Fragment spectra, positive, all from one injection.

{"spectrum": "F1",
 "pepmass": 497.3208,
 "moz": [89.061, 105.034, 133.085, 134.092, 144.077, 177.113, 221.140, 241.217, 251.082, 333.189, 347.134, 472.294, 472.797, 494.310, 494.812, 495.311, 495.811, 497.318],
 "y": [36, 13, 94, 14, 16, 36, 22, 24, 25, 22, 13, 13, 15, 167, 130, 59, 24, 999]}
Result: Low-mass fragments fit 89.061 C4H9O2+. Possible markers: 89.061 (polyethylene glycol unit). RT = 7.2 min

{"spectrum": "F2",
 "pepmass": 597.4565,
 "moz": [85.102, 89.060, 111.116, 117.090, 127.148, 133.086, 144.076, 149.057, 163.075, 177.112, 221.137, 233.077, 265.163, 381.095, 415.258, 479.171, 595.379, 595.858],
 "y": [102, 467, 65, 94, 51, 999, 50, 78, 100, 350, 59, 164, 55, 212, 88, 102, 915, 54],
 "annotation": ["C6H13+", "C4H9O2+", "C8H15+", "C6H13O2+", "C9H19+", "C6H13O3+", "", "", "C10H11O2+", "C8H17O4+", "C10H21O5+", "", "C12H25O6+", "", "C18H39O10+", "", "", ""]}
Result: Ion C31H65O10+, likely [M+H]+ of C31H64O10; structure open. Likely class: Organooxygen compounds. A better scan would help confirm this. RT = 7.3 min.
Structure candidates for C31H64O10 [M+H]+, most likely first: CCCCCCCCCCCCCOCCOCCOCCOCCOCCOCCOCCOCCOCCO (0.23) | CC(C)CCCCCCCCCCOCCOCCOCCOCCOCCOCCOCCOCCOCCO (0.03) | not listed (0.74)

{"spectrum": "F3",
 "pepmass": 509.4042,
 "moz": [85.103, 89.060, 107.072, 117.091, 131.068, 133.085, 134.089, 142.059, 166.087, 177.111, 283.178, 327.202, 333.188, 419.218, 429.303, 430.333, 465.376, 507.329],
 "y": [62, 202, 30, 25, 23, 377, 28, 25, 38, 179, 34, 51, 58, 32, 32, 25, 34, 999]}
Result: The ion is C27H57O8+. A better scan would help confirm this. RT = 7.3 min

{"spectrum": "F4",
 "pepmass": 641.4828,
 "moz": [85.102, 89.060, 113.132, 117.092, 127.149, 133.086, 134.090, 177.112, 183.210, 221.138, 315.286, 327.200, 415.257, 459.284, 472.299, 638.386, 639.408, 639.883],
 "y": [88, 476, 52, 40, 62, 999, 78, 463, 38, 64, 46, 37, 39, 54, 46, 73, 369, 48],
 "annotation": ["C6H13+", "C4H9O2+", "C8H17+", "", "C9H19+", "C6H13O3+", "", "C8H17O4+", "", "C10H21O5+", "", "", "", "C20H43O11+", "", "", "", ""]}
Result: Ion C33H69O11+, likely [M+H]+ of C33H68O11; structure open. Likely class: Organooxygen compounds. A better scan would help confirm this. RT = 7.3 min.
Structure candidates for C33H68O11 [M+H]+, most likely first: C13-Alcohol-10-ethoxylate, CCCCCCCCCCCCCOCCOCCOCCOCCOCCOCCOCCOCCOCCOCCO (0.27) | not listed (0.73)

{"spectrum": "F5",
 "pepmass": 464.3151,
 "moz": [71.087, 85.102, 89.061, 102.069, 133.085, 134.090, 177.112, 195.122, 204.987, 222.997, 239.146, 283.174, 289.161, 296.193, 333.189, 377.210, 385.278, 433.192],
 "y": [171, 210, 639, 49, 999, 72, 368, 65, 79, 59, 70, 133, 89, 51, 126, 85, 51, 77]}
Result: Low-mass fragments fit 89.061 C4H9O2+, 85.102 C6H13+, 71.087 C5H11+. Possible markers: 89.061 (polyethylene glycol unit). RT = 7.3 min

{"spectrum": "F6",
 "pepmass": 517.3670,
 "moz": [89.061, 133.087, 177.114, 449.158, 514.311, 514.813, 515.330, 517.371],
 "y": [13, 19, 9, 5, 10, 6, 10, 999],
 "annotation": ["C4H9O2+", "C6H13O3+", "C8H17O4+", "", "", "", "", "precursor"]}
Result: Ion C26H54NaO8+, likely [M+Na]+ of C26H54O8; structure open. Another ion of the same compound would help confirm this. RT = 7.3 min

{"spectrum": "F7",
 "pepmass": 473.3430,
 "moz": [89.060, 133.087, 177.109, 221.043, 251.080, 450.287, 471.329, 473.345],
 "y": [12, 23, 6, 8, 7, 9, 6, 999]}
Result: Ion C24H50NaO7+, likely [M+Na]+ of C24H50O7; structure open. A better scan would help confirm this. RT = 7.3 min.
Structure candidates for C24H50O7 [M+Na]+, most likely first: Hexaethylene glycol monododecyl ether, CCCCCCCCCCCCOCCOCCOCCOCCOCCOCCO (0.33) | not listed (0.67)

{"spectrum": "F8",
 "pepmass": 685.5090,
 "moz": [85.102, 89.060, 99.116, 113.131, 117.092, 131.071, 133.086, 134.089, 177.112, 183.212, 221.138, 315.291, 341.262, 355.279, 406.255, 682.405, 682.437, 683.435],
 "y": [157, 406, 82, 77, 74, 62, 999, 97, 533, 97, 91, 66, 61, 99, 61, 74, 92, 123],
 "annotation": ["C6H13+", "C4H9O2+", "C7H15+", "", "C6H13O2+", "C6H11O3+", "C6H13O3+", "", "C8H17O4+", "C13H27+", "C10H21O5+", "C19H39O3+", "", "", "", "", "", ""]}
Result: Ion C35H73O12+, likely [M+H]+ of C35H72O12; structure open. Likely class: Organooxygen compounds. RT = 7.3 min.
Structure candidates for C35H72O12 [M+H]+, most likely first: CCCCCCCCCCCCCOCCOCCOCCOCCOCCOCCOCCOCCOCCOCCOCCO (0.42) | CC(C)CCCCCCCCCCOCCOCCOCCOCCOCCOCCOCCOCCOCCOCCOCCO (0.05) | not listed (0.53)

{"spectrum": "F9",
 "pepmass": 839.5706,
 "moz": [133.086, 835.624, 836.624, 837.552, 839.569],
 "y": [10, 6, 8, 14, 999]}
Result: Best ion formula, uncertain: C41H84NaO15+. A better scan would help confirm this. RT = 7.4 min

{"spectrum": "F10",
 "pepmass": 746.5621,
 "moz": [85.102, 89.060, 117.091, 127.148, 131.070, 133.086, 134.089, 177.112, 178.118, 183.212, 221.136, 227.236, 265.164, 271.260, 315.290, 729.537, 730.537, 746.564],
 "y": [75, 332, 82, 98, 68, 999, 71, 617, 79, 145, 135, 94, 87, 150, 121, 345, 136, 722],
 "annotation": ["C6H13+", "C4H9O2+", "C6H13O2+", "C9H19+", "C6H11O3+", "C6H13O3+", "", "C8H17O4+", "", "C13H27+", "C10H21O5+", "C15H31O+", "C12H25O6+", "", "C19H39O3+", "C37H77O13+ loss of NH3", "", "precursor"]}
Result: Best ion formula, uncertain: C37H80NO13+. RT = 7.4 min.
Structure candidates for C37H76O13 [M+NH4]+, most likely first: CCCCCCCCCCCCCOCCOCCOCCOCCOCCOCCOCCOCCOCCOCCOCCOCCO (0.28) | CC(C)CCCCCCCCCCOCCOCCOCCOCCOCCOCCOCCOCCOCCOCCOCCOCCO (0.04) | CCCCCCC(CCCCC)COCCOCCOCCOCCOCCOCCOCCOCCOCCOCCOCCOCCO (0.03) | not listed (0.65)

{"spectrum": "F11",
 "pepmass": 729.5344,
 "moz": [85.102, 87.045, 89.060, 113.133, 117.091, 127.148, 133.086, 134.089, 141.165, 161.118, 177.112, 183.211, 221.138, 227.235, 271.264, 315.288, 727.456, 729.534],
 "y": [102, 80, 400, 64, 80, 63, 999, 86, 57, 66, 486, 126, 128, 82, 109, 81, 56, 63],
 "annotation": ["C6H13+", "C4H7O2+", "C4H9O2+", "C8H17+", "C6H13O2+", "C9H19+", "C6H13O3+", "", "C10H21+", "C8H17O3+", "C8H17O4+", "C13H27+", "C10H21O5+", "C15H31O+", "C17H35O2+", "C19H39O3+", "", "precursor"]}
Result: Tentatively CCCCCCCCCCCCCOCCOCCOCCOCCOCCOCCOCCOCCOCCOCCOCCOCCO or a related isomer (C37H76O13, [M+H]+). RT = 7.4 min.
Structure candidates for C37H76O13 [M+H]+, most likely first: CCCCCCCCCCCCCOCCOCCOCCOCCOCCOCCOCCOCCOCCOCCOCCOCCO (0.36) | CC(C)CCCCCCCCCCOCCOCCOCCOCCOCCOCCOCCOCCOCCOCCOCCOCCO (0.06) | CCCCCCC(CCCCC)COCCOCCOCCOCCOCCOCCOCCOCCOCCOCCOCCOCCO (0.05) | CCCCCCCC(CCCCC)OCCOCCOCCOCCOCCOCCOCCOCCOCCOCCOCCOCCO (0.04) | not listed (0.49)

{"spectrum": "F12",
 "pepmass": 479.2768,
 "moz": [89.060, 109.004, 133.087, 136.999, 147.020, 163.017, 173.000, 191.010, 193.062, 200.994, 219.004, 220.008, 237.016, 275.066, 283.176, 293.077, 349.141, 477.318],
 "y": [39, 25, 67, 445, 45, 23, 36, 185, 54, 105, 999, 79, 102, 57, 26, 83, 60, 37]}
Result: Formula candidates: C23H44O8P+ 0.41. RT = 7.4 min

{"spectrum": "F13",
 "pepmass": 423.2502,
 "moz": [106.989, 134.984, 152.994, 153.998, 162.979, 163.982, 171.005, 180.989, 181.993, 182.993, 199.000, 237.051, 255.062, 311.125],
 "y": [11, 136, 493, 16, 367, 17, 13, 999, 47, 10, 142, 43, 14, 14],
 "annotation": ["", "C3H4O4P+", "C3H6O5P+", "", "C4H4O5P+", "", "", "C4H6O6P+", "", "", "C4H8O7P+", "C8H14O6P+", "", ""]}
Result: Tentatively dibutyl 2-dibutoxyphosphorylbutanedioate, CCCCOC(=O)CC(C(=O)OCCCC)P(=O)(OCCCC)OCCCC (C20H39O7P, [M+H]+). A better scan would help confirm this. RT = 7.5 min.
Structure candidates for C20H39O7P [M+H]+, most likely first: dibutyl 2-dibutoxyphosphorylbutanedioate, CCCCOC(=O)CC(C(=O)OCCCC)P(=O)(OCCCC)OCCCC (0.57) | not listed (0.43)

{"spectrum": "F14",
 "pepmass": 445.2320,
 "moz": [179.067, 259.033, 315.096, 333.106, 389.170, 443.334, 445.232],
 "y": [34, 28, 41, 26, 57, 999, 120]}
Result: Best ion formula, uncertain: C20H39NaO7P+. Much of the strong signal is not assigned to this ion. RT = 7.5 min

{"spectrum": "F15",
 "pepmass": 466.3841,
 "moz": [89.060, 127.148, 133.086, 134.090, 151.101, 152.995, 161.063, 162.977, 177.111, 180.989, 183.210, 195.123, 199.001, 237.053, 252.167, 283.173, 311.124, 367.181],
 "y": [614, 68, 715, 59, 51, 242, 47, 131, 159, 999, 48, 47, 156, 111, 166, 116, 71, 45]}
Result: Low-mass fragments fit 127.148 C9H19+, 89.060 C4H9O2+. Possible markers: 89.060 (polyethylene glycol unit). RT = 7.5 min

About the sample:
Species: Homo sapiens
Mass spectrometer: maXis
Preparation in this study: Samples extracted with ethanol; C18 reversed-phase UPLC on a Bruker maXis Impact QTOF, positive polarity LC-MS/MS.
Sample metadata: method: C18 RP-UPLC maXis Impact positive mode; material: skin swab; clinical group: healthy late preterm infant
